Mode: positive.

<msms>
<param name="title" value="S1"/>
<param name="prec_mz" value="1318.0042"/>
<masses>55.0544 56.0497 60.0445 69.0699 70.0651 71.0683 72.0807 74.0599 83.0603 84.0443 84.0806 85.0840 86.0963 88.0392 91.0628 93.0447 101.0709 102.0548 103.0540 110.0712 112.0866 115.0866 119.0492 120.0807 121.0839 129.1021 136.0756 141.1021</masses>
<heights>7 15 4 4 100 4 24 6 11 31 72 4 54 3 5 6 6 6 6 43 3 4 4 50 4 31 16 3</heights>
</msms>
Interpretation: By mass alone: 136.0756 C8H10NO+, 129.1021 C6H13N2O+, 120.0807 C8H10N+, 110.0712 C5H8N3+, 103.0540 C8H7+, 102.0548 C4H8NO2+, 101.0709 C4H9N2O+, 93.0447 C5H5N2+, 86.0963 C5H12N+, 84.0806 C5H10N+, 84.0443 C4H6NO+, 83.0603 C4H7N2+, 74.0599 C3H8NO+, 72.0807 C4H10N+, 70.0651 C4H8N+, 56.0497 C3H6N+, 55.0544 C4H7+. Possible markers: 136.0756 (tyrosine immonium), 120.0807 (phenylalanine immonium), 110.0712 (histidine immonium). No confident formula. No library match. It comes off at 5.0 min.

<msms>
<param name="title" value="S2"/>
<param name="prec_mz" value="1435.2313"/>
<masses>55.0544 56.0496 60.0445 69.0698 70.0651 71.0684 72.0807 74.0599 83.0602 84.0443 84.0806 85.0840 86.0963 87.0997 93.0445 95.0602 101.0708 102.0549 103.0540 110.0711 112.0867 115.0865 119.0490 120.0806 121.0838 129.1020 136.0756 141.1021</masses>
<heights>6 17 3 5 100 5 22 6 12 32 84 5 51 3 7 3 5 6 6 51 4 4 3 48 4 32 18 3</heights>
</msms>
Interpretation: By mass alone: 136.0756 C8H10NO+, 129.1020 C6H13N2O+, 120.0806 C8H10N+, 110.0711 C5H8N3+, 103.0540 C8H7+, 102.0549 C4H8NO2+, 101.0708 C4H9N2O+, 93.0445 C5H5N2+, 86.0963 C5H12N+, 84.0806 C5H10N+, 84.0443 C4H6NO+, 83.0602 C4H7N2+, 74.0599 C3H8NO+, 72.0807 C4H10N+, 70.0651 C4H8N+, 69.0698 C5H9+, 56.0496 C3H6N+, 55.0544 C4H7+. Possible markers: 136.0756 (tyrosine immonium), 120.0806 (phenylalanine immonium), 110.0711 (histidine immonium). No confident formula. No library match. It comes off at 5.0 min.

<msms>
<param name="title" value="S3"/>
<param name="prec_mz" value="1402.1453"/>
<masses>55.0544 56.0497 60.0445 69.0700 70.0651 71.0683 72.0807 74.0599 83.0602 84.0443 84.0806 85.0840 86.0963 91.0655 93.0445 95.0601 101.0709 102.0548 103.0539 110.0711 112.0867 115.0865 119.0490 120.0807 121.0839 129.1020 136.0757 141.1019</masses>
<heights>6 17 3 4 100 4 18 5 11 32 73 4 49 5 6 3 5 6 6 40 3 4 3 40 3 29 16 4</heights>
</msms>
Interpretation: By mass alone: 136.0757 C8H10NO+, 129.1020 C6H13N2O+, 120.0807 C8H10N+, 110.0711 C5H8N3+, 103.0539 C8H7+, 102.0548 C4H8NO2+, 101.0709 C4H9N2O+, 93.0445 C5H5N2+, 86.0963 C5H12N+, 84.0806 C5H10N+, 84.0443 C4H6NO+, 83.0602 C4H7N2+, 74.0599 C3H8NO+, 72.0807 C4H10N+, 70.0651 C4H8N+, 56.0497 C3H6N+, 55.0544 C4H7+. Possible markers: 136.0757 (tyrosine immonium), 120.0807 (phenylalanine immonium), 110.0711 (histidine immonium). No confident formula. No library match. It comes off at 5.0 min.

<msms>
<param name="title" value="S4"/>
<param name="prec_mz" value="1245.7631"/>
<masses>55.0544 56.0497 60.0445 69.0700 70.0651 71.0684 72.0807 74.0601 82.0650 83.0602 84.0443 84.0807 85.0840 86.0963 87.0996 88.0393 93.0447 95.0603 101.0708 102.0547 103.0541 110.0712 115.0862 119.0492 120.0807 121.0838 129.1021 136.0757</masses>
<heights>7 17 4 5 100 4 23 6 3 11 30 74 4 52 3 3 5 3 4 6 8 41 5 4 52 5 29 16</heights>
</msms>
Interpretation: By mass alone: 136.0757 C8H10NO+, 129.1021 C6H13N2O+, 120.0807 C8H10N+, 110.0712 C5H8N3+, 103.0541 C8H7+, 102.0547 C4H8NO2+, 86.0963 C5H12N+, 84.0807 C5H10N+, 84.0443 C4H6NO+, 83.0602 C4H7N2+, 74.0601 C3H8NO+, 72.0807 C4H10N+, 70.0651 C4H8N+, 56.0497 C3H6N+, 55.0544 C4H7+. Possible markers: 136.0757 (tyrosine immonium), 120.0807 (phenylalanine immonium), 110.0712 (histidine immonium). No confident formula. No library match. It comes off at 5.0 min.

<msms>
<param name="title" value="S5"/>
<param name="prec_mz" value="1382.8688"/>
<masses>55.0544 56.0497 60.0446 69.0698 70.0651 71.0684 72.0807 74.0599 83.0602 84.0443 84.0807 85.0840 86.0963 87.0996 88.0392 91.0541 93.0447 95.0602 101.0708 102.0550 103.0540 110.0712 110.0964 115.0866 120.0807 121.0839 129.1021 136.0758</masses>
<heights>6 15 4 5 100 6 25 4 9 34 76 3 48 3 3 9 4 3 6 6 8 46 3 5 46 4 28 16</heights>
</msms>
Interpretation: By mass alone: 136.0758 C8H10NO+, 129.1021 C6H13N2O+, 120.0807 C8H10N+, 115.0866 C5H11N2O+, 110.0712 C5H8N3+, 103.0540 C8H7+, 102.0550 C4H8NO2+, 101.0708 C4H9N2O+, 91.0541 C7H7+, 86.0963 C5H12N+, 84.0807 C5H10N+, 84.0443 C4H6NO+, 83.0602 C4H7N2+, 72.0807 C4H10N+, 70.0651 C4H8N+, 69.0698 C5H9+, 56.0497 C3H6N+, 55.0544 C4H7+. Possible markers: 136.0758 (tyrosine immonium), 120.0807 (phenylalanine immonium), 110.0712 (histidine immonium). No confident formula. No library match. It comes off at 5.0 min.

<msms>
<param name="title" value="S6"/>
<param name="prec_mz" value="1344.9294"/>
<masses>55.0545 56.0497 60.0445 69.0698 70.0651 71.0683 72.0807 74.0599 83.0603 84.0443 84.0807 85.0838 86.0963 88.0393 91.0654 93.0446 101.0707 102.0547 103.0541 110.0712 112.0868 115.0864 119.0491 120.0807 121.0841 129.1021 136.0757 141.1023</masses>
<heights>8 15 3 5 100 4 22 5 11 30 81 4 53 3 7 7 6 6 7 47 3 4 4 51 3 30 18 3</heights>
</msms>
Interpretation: By mass alone: 136.0757 C8H10NO+, 129.1021 C6H13N2O+, 120.0807 C8H10N+, 110.0712 C5H8N3+, 103.0541 C8H7+, 102.0547 C4H8NO2+, 101.0707 C4H9N2O+, 93.0446 C5H5N2+, 86.0963 C5H12N+, 84.0807 C5H10N+, 84.0443 C4H6NO+, 83.0603 C4H7N2+, 74.0599 C3H8NO+, 72.0807 C4H10N+, 70.0651 C4H8N+, 56.0497 C3H6N+, 55.0545 C4H7+. Possible markers: 136.0757 (tyrosine immonium), 120.0807 (phenylalanine immonium), 110.0712 (histidine immonium). No confident formula. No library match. It comes off at 5.0 min.

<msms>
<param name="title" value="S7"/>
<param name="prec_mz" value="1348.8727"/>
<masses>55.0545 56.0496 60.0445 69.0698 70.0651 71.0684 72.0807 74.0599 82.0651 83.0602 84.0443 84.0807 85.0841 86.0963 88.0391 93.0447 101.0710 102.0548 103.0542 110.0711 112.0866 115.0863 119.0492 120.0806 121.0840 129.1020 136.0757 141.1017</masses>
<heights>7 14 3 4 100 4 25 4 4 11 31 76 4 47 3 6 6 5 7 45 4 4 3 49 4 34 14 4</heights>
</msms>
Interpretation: By mass alone: 136.0757 C8H10NO+, 129.1020 C6H13N2O+, 120.0806 C8H10N+, 110.0711 C5H8N3+, 103.0542 C8H7+, 102.0548 C4H8NO2+, 101.0710 C4H9N2O+, 93.0447 C5H5N2+, 86.0963 C5H12N+, 84.0807 C5H10N+, 84.0443 C4H6NO+, 83.0602 C4H7N2+, 72.0807 C4H10N+, 70.0651 C4H8N+, 56.0496 C3H6N+, 55.0545 C4H7+. Possible markers: 120.0806 (phenylalanine immonium), 110.0711 (histidine immonium), 86.0963 (leucine or isoleucine immonium). No confident formula. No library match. It comes off at 5.0 min.

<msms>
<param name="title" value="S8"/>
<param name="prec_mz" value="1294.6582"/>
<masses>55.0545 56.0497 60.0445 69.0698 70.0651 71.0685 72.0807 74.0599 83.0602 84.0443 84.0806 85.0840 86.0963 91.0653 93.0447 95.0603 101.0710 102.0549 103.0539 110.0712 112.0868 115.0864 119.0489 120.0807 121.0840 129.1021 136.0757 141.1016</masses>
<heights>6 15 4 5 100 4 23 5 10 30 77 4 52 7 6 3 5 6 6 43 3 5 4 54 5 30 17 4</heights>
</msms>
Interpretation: By mass alone: 136.0757 C8H10NO+, 129.1021 C6H13N2O+, 120.0807 C8H10N+, 110.0712 C5H8N3+, 103.0539 C8H7+, 102.0549 C4H8NO2+, 101.0710 C4H9N2O+, 93.0447 C5H5N2+, 86.0963 C5H12N+, 84.0806 C5H10N+, 84.0443 C4H6NO+, 83.0602 C4H7N2+, 74.0599 C3H8NO+, 72.0807 C4H10N+, 70.0651 C4H8N+, 69.0698 C5H9+, 56.0497 C3H6N+, 55.0545 C4H7+. Possible markers: 136.0757 (tyrosine immonium), 120.0807 (phenylalanine immonium), 110.0712 (histidine immonium). No confident formula. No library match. It comes off at 5.0 min.

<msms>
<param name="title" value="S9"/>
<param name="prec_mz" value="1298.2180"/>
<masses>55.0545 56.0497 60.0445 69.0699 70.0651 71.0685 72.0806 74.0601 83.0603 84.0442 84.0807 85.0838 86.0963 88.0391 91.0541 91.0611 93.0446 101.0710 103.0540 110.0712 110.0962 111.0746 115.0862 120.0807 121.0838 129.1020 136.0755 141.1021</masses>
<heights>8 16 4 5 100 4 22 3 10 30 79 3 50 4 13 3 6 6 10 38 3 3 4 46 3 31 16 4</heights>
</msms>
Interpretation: By mass alone: 136.0755 C8H10NO+, 129.1020 C6H13N2O+, 120.0807 C8H10N+, 110.0712 C5H8N3+, 103.0540 C8H7+, 101.0710 C4H9N2O+, 93.0446 C5H5N2+, 91.0541 C7H7+, 86.0963 C5H12N+, 84.0807 C5H10N+, 84.0442 C4H6NO+, 83.0603 C4H7N2+, 72.0806 C4H10N+, 70.0651 C4H8N+, 56.0497 C3H6N+, 55.0545 C4H7+. Possible markers: 136.0755 (tyrosine immonium), 120.0807 (phenylalanine immonium), 110.0712 (histidine immonium). No confident formula. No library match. It comes off at 5.0 min.

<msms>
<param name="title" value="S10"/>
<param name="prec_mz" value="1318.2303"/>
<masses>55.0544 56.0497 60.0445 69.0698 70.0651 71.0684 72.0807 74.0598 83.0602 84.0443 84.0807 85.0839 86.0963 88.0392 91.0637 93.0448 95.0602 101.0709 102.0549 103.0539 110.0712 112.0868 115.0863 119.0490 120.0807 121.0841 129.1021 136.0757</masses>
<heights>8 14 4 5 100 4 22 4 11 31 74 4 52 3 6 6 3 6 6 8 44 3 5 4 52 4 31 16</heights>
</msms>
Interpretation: By mass alone: 136.0757 C8H10NO+, 129.1021 C6H13N2O+, 120.0807 C8H10N+, 115.0863 C5H11N2O+, 110.0712 C5H8N3+, 103.0539 C8H7+, 102.0549 C4H8NO2+, 101.0709 C4H9N2O+, 93.0448 C5H5N2+, 86.0963 C5H12N+, 84.0807 C5H10N+, 84.0443 C4H6NO+, 83.0602 C4H7N2+, 72.0807 C4H10N+, 70.0651 C4H8N+, 69.0698 C5H9+, 56.0497 C3H6N+, 55.0544 C4H7+. Possible markers: 136.0757 (tyrosine immonium), 120.0807 (phenylalanine immonium), 110.0712 (histidine immonium). No confident formula. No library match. It comes off at 5.0 min.

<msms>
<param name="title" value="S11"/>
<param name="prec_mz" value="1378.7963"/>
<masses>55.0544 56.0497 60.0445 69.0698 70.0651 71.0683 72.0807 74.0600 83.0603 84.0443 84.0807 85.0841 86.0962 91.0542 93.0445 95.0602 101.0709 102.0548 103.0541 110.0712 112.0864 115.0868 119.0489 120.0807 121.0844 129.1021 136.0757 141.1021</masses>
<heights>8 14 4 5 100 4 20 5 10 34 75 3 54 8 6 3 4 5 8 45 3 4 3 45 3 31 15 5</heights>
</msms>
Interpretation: By mass alone: 136.0757 C8H10NO+, 129.1021 C6H13N2O+, 120.0807 C8H10N+, 110.0712 C5H8N3+, 103.0541 C8H7+, 93.0445 C5H5N2+, 91.0542 C7H7+, 86.0962 C5H12N+, 84.0807 C5H10N+, 84.0443 C4H6NO+, 83.0603 C4H7N2+, 74.0600 C3H8NO+, 72.0807 C4H10N+, 70.0651 C4H8N+, 69.0698 C5H9+, 56.0497 C3H6N+, 55.0544 C4H7+. Possible markers: 136.0757 (tyrosine immonium), 120.0807 (phenylalanine immonium), 110.0712 (histidine immonium). No confident formula. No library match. It comes off at 5.0 min.

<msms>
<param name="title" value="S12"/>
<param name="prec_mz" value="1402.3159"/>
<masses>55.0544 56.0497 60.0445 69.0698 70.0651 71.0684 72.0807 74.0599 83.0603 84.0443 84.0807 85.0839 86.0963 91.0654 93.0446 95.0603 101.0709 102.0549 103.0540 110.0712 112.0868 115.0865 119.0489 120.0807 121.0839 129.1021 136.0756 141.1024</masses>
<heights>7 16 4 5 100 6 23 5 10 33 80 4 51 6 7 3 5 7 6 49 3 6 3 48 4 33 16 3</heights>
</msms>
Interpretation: By mass alone: 136.0756 C8H10NO+, 129.1021 C6H13N2O+, 120.0807 C8H10N+, 115.0865 C5H11N2O+, 110.0712 C5H8N3+, 103.0540 C8H7+, 102.0549 C4H8NO2+, 101.0709 C4H9N2O+, 93.0446 C5H5N2+, 86.0963 C5H12N+, 84.0807 C5H10N+, 84.0443 C4H6NO+, 83.0603 C4H7N2+, 72.0807 C4H10N+, 70.0651 C4H8N+, 69.0698 C5H9+, 56.0497 C3H6N+, 55.0544 C4H7+. Possible markers: 136.0756 (tyrosine immonium), 120.0807 (phenylalanine immonium), 110.0712 (histidine immonium). No confident formula. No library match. It comes off at 5.0 min.

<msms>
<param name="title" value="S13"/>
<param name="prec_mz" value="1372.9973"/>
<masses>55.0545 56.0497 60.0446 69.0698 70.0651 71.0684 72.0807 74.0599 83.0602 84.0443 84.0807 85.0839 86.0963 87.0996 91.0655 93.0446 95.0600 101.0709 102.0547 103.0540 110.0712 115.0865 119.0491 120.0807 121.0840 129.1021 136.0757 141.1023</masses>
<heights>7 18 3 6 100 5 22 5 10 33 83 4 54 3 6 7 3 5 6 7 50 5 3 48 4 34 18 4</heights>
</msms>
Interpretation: By mass alone: 136.0757 C8H10NO+, 129.1021 C6H13N2O+, 120.0807 C8H10N+, 115.0865 C5H11N2O+, 110.0712 C5H8N3+, 103.0540 C8H7+, 102.0547 C4H8NO2+, 101.0709 C4H9N2O+, 93.0446 C5H5N2+, 86.0963 C5H12N+, 84.0807 C5H10N+, 84.0443 C4H6NO+, 83.0602 C4H7N2+, 72.0807 C4H10N+, 70.0651 C4H8N+, 69.0698 C5H9+, 56.0497 C3H6N+, 55.0545 C4H7+. Possible markers: 136.0757 (tyrosine immonium), 120.0807 (phenylalanine immonium), 110.0712 (histidine immonium). No confident formula. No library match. It comes off at 5.0 min.

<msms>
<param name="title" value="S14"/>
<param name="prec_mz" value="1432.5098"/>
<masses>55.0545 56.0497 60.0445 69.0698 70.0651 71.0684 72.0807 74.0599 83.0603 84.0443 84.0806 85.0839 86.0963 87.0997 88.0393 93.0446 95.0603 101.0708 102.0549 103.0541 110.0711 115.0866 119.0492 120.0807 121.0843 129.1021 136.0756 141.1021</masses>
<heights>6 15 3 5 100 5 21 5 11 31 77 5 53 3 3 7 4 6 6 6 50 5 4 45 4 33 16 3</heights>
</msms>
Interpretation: By mass alone: 136.0756 C8H10NO+, 129.1021 C6H13N2O+, 120.0807 C8H10N+, 110.0711 C5H8N3+, 103.0541 C8H7+, 102.0549 C4H8NO2+, 101.0708 C4H9N2O+, 93.0446 C5H5N2+, 86.0963 C5H12N+, 84.0806 C5H10N+, 84.0443 C4H6NO+, 83.0603 C4H7N2+, 72.0807 C4H10N+, 70.0651 C4H8N+, 56.0497 C3H6N+, 55.0545 C4H7+. Possible markers: 136.0756 (tyrosine immonium), 120.0807 (phenylalanine immonium), 110.0711 (histidine immonium). No confident formula. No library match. It comes off at 5.0 min.

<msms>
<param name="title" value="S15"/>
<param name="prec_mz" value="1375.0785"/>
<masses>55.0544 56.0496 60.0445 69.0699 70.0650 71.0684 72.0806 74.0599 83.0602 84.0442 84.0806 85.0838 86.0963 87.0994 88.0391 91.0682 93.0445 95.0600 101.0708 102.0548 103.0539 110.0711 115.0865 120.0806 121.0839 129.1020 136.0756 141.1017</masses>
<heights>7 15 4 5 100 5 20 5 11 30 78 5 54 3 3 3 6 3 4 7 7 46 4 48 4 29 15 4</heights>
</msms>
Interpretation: By mass alone: 136.0756 C8H10NO+, 129.1020 C6H13N2O+, 120.0806 C8H10N+, 110.0711 C5H8N3+, 103.0539 C8H7+, 102.0548 C4H8NO2+, 93.0445 C5H5N2+, 86.0963 C5H12N+, 84.0806 C5H10N+, 84.0442 C4H6NO+, 83.0602 C4H7N2+, 74.0599 C3H8NO+, 72.0806 C4H10N+, 70.0650 C4H8N+, 69.0699 C5H9+, 56.0496 C3H6N+, 55.0544 C4H7+. Possible markers: 136.0756 (tyrosine immonium), 120.0806 (phenylalanine immonium), 110.0711 (histidine immonium). No confident formula. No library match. It comes off at 5.0 min.

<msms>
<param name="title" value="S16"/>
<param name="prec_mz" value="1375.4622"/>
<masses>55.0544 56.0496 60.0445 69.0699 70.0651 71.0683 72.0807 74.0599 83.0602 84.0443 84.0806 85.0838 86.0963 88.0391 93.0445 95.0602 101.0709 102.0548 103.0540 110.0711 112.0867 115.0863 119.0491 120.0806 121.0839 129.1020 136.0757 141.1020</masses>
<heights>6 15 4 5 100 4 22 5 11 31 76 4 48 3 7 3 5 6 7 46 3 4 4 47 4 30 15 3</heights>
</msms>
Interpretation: By mass alone: 136.0757 C8H10NO+, 129.1020 C6H13N2O+, 120.0806 C8H10N+, 110.0711 C5H8N3+, 103.0540 C8H7+, 102.0548 C4H8NO2+, 101.0709 C4H9N2O+, 93.0445 C5H5N2+, 86.0963 C5H12N+, 84.0806 C5H10N+, 84.0443 C4H6NO+, 83.0602 C4H7N2+, 72.0807 C4H10N+, 70.0651 C4H8N+, 56.0496 C3H6N+, 55.0544 C4H7+. Possible markers: 120.0806 (phenylalanine immonium), 110.0711 (histidine immonium), 86.0963 (leucine or isoleucine immonium). No confident formula. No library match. It comes off at 5.0 min.

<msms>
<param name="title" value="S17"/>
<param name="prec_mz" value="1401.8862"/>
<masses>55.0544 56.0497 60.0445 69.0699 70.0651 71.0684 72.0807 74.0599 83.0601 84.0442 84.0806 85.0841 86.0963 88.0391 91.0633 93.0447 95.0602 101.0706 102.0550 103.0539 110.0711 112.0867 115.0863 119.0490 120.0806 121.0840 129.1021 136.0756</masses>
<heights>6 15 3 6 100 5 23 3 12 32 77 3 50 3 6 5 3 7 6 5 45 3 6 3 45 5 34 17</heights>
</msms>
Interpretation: By mass alone: 136.0756 C8H10NO+, 129.1021 C6H13N2O+, 120.0806 C8H10N+, 115.0863 C5H11N2O+, 110.0711 C5H8N3+, 103.0539 C8H7+, 102.0550 C4H8NO2+, 101.0706 C4H9N2O+, 93.0447 C5H5N2+, 86.0963 C5H12N+, 84.0806 C5H10N+, 84.0442 C4H6NO+, 83.0601 C4H7N2+, 72.0807 C4H10N+, 70.0651 C4H8N+, 69.0699 C5H9+, 56.0497 C3H6N+, 55.0544 C4H7+. Possible markers: 136.0756 (tyrosine immonium), 120.0806 (phenylalanine immonium), 110.0711 (histidine immonium). No confident formula. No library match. It comes off at 5.0 min.

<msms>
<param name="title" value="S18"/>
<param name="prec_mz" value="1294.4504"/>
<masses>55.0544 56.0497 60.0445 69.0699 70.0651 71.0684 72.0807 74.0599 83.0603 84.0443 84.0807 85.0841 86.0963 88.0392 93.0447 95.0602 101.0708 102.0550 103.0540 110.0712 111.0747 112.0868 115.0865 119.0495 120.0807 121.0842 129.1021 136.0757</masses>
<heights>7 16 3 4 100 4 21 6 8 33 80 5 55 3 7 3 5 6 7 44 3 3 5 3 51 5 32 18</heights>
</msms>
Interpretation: By mass alone: 136.0757 C8H10NO+, 129.1021 C6H13N2O+, 120.0807 C8H10N+, 115.0865 C5H11N2O+, 110.0712 C5H8N3+, 103.0540 C8H7+, 102.0550 C4H8NO2+, 93.0447 C5H5N2+, 86.0963 C5H12N+, 84.0807 C5H10N+, 84.0443 C4H6NO+, 83.0603 C4H7N2+, 74.0599 C3H8NO+, 72.0807 C4H10N+, 70.0651 C4H8N+, 56.0497 C3H6N+, 55.0544 C4H7+. Possible markers: 136.0757 (tyrosine immonium), 120.0807 (phenylalanine immonium), 110.0712 (histidine immonium). No confident formula. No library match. It comes off at 5.0 min.

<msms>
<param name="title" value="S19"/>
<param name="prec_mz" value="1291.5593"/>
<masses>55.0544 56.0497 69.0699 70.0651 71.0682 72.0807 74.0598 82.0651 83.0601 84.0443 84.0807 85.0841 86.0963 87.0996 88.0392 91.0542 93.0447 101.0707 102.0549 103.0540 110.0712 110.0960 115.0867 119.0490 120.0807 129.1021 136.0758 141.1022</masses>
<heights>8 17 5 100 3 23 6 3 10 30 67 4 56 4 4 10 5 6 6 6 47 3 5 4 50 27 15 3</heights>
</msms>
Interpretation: By mass alone: 136.0758 C8H10NO+, 129.1021 C6H13N2O+, 120.0807 C8H10N+, 110.0712 C5H8N3+, 103.0540 C8H7+, 102.0549 C4H8NO2+, 101.0707 C4H9N2O+, 93.0447 C5H5N2+, 91.0542 C7H7+, 86.0963 C5H12N+, 84.0807 C5H10N+, 84.0443 C4H6NO+, 83.0601 C4H7N2+, 74.0598 C3H8NO+, 72.0807 C4H10N+, 70.0651 C4H8N+, 56.0497 C3H6N+, 55.0544 C4H7+. Possible markers: 136.0758 (tyrosine immonium), 120.0807 (phenylalanine immonium), 110.0712 (histidine immonium). No confident formula. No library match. It comes off at 5.0 min.

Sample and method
Organism or sample type: Mus musculus
MS platform: Q Exactive
This injection: genotype: wild type; extract: 70% methanol; material: blood serum
Title: BAAT knockout mouse metabolome
Repository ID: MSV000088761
